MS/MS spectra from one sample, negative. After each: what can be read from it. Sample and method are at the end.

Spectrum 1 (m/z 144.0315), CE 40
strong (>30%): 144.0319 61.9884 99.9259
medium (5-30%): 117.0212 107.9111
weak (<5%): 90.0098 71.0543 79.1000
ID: Ion formula probably C6H2N5-. Observed at 8.9 min.

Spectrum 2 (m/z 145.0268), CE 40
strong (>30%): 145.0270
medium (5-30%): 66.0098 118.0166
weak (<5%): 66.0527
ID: Ion formula probably C5HN6-. Observed at 8.9 min.

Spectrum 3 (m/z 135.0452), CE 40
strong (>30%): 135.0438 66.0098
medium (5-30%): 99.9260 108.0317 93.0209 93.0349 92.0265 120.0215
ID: Likely formula C8H8O2 ([M-H]-, ion C8H7O2-). The spectrum may be mixed. Observed at 8.9 min.

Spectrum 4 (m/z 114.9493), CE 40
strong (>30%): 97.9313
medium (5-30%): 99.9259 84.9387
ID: Likely inorganic or metal-containing ion. The spectrum may be mixed. Observed at 8.9 min.

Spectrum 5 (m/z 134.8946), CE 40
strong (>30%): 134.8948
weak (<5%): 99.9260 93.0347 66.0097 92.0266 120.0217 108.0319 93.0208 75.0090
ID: Formula: undetermined. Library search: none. Observed at 8.9 min.

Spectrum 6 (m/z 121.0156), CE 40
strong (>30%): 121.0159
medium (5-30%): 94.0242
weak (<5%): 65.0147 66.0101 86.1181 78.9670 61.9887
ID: Ion formula probably C4HN4O-. Observed at 8.8 min.

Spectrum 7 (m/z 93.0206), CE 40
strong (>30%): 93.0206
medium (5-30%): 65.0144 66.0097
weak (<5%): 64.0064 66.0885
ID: Likely formula C3H2N4 ([M-H]-, ion C3HN4-). Observed at 8.9 min.

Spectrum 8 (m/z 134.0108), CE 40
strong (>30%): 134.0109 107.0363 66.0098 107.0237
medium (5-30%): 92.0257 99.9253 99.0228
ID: Formula: undetermined. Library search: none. The spectrum may be mixed. Observed at 8.9 min.

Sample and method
MS platform: Thermo Orbitrap Exploris 120
Preparation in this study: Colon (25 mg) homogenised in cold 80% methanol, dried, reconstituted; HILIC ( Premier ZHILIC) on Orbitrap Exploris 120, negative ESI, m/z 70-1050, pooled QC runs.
Run type: pooled QC
Sample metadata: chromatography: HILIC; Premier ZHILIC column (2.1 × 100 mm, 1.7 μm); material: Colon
Title: In Vivo Metabolic Flux Analysis of Glycolysis and the Pentose Phosphate Pathway Using U-¹³C-Glucose Stable Isotope Tracing
